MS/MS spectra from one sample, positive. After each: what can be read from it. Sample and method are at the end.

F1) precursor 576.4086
tall (above 50% of base peak):
89.0591 [C4H9O2+] / 133.0854 [C6H13O3+] / 233.1892 [C16H25O+] / 277.2151 [C18H29O2+]
medium (10-50%):
57.0701 [C4H9+] / 121.0641 [C8H9O+] / 147.0805 [C10H11O+] / 165.0903 [C10H13O2+] / 177.1118 [C8H17O4+] / 209.1166 [C12H17O3+] / 321.2400
short (below 10%):
87.0434 [C4H7O2+] / 107.0694 [C4H11O3+] / 191.1055 [C12H15O2+]
[M+NH4]+ of C30H54O9; best candidate, uncertain: Anapoe-X-114, CC(C)(C)CC(C)(C)c1ccc(OCCOCCOCCOCCOCCOCCOCCOCCO)cc1. Retention time: 9.6 min.
Chance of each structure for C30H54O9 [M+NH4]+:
Anapoe-X-114, CC(C)(C)CC(C)(C)c1ccc(OCCOCCOCCOCCOCCOCCOCCOCCO)cc1 0.51
CCCCCCCCc1ccc(OCCOCCOCCOCCOCCOCCOCCOCCO)cc1 0.11
other 0.38

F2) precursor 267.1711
tall (above 50% of base peak):
98.9837 [H4O4P+]
medium (10-50%):
267.1712 [precursor]
short (below 10%):
109.1007 / 116.9943 / 140.0104 / 155.0462 [C4H12O4P+] / 159.0415 / 225.1273 / 249.1840
[M+H]+ of C12H27O4P, probably Tributyl phosphate, CCCCOP(=O)(OCCCC)OCCCC. Retention time: 9.2 min.
Chance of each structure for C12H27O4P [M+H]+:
Tributyl phosphate, CCCCOP(=O)(OCCCC)OCCCC 0.83
other 0.17

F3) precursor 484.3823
tall (above 50% of base peak):
89.0592 [C4H9O2+] / 133.0854 [C6H13O3+]
medium (10-50%):
71.0859 [C5H11+] / 85.1007 [C6H13+] / 177.1115 [C8H17O4+] / 327.2002 [C14H31O8+]
short (below 10%):
57.0707 / 87.0436 [C4H7O2+] / 99.1162 / 107.0698 [C4H11O3+] / 117.0904 [C6H13O2+] / 141.1631 [C10H21+] / 239.1486 [C10H23O6+] / 283.1737 [C12H27O7+]
Tentatively CCCCCCCCCCOCCOCCOCCOCCOCCOCCOCCO or a related isomer (C24H50O8, [M+NH4]+). Retention time: 9.5 min.
Chance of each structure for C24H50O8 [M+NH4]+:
CCCCCCCCCCOCCOCCOCCOCCOCCOCCOCCO 0.66
other 0.34

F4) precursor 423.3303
tall (above 50% of base peak):
89.0592 [C4H9O2+] / 133.0854 [C6H13O3+]
medium (10-50%):
57.0702 [C4H9+] / 59.0494 [C3H7O+] / 71.0851 [C5H11+] / 85.1007 [C6H13+] / 177.1115 [C8H17O4+]
short (below 10%):
83.0850 [C6H11+] / 107.0698 [C4H11O3+] / 115.1114 [C7H15O+] / 117.0905 [C6H13O2+] / 173.1530 [C10H21O2+] / 283.1740 [C12H27O7+] / 423.3305 [precursor]
Tentatively CCCCCCCCCCOCCOCCOCCOCCOCCOCCO or a related isomer (C22H46O7, [M+H]+). Likely class: Organooxygen compounds. Retention time: 9.2 min.
Chance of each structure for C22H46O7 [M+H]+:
CCCCCCCCCCOCCOCCOCCOCCOCCOCCO 0.57
other 0.43

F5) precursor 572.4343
tall (above 50% of base peak):
89.0592 [C4H9O2+] / 133.0854 [C6H13O3+]
medium (10-50%):
71.0851 [C5H11+] / 85.1007 [C6H13+] / 177.1115 [C8H17O4+]
short (below 10%):
57.0701 [C4H9+] / 73.0644 [C4H9O+] / 87.0436 [C4H7O2+] / 90.0625 / 107.0697 [C4H11O3+] / 117.0904 [C6H13O2+] / 131.0699 / 134.0889 / 141.1632 [C10H21+]
Tentatively CCCCCCCCCCOCCOCCOCCOCCOCCOCCOCCOCCOCCO or a related isomer (C28H58O10, [M+NH4]+). Likely class: Organooxygen compounds. Retention time: 9.4 min.
Chance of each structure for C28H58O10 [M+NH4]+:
CCCCCCCCCCOCCOCCOCCOCCOCCOCCOCCOCCOCCO 0.53
CC(C)CCCCCCCOCCOCCOCCOCCOCCOCCOCCOCCOCCO 0.04
other 0.43

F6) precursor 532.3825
tall (above 50% of base peak):
89.0591 / 133.0853 / 165.0903 [C10H13O2+] / 233.1889 [C16H25O+ (*CCOc1ccc(C(C)(C)CC(C)(C)C)cc1)] / 277.2148 [C18H29O2+ (*CCOCCOc1ccc(C(C)(C)CC(C)(C)C)cc1)]
medium (10-50%):
121.0641 [C8H9O+] / 147.0798 [C10H11O+] / 177.1118 / 209.1161 [C12H17O3+] / 403.2314 [C20H35O8+ (*c1ccc(OCCOCCOCCOCCOCCOCCOCCO)cc1)]
short (below 10%):
57.0704 [C4H9+ (*C(C)(C)C)] / 87.0439 [C4H7O2+] / 321.2393 / 359.2050 [C18H31O7+]
[M+NH4]+ of C28H50O8, probably CC(C)(C)CC(C)(C)c1ccc(OCCOCCOCCOCCOCCOCCOCCO)cc1. Likely class: Benzene and substituted derivatives. Retention time: 9.5 min.
Chance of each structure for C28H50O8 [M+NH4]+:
CC(C)(C)CC(C)(C)c1ccc(OCCOCCOCCOCCOCCOCCOCCO)cc1 0.74
other 0.26

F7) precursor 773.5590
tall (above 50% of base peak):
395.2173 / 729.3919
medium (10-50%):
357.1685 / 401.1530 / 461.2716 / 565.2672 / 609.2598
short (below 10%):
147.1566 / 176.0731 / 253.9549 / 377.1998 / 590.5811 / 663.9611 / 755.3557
Ion formula probably C39H81O14+. A better scan would help confirm this. Some main peaks are unassigned, so the spectrum may be mixed. Retention time: 9.4 min.

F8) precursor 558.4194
tall (above 50% of base peak):
89.0592 [C4H9O2+] / 133.0854 [C6H13O3+]
medium (10-50%):
71.0851 [C5H11+] / 85.1007 [C6H13+] / 177.1115 [C8H17O4+]
short (below 10%):
73.0643 [C4H9O+] / 87.0435 [C4H7O2+] / 90.0625 / 107.0698 [C4H11O3+] / 117.0905 [C6H13O2+] / 127.1477 [C9H19+] / 130.0858 / 134.0889 / 215.1997 [C13H27O2+]
[M+NH4]+ of C27H56O10; best candidate, uncertain: CCCCCCCCCOCCOCCOCCOCCOCCOCCOCCOCCOCCO. Retention time: 9.1 min.
Chance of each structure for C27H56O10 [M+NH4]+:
CCCCCCCCCOCCOCCOCCOCCOCCOCCOCCOCCOCCO 0.55
other 0.45

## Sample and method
Source given for the study: environmental samples
Acquired on: LTQ Orbitrap Elite
Sample metadata: material: sea spray aerosol on filter
Title: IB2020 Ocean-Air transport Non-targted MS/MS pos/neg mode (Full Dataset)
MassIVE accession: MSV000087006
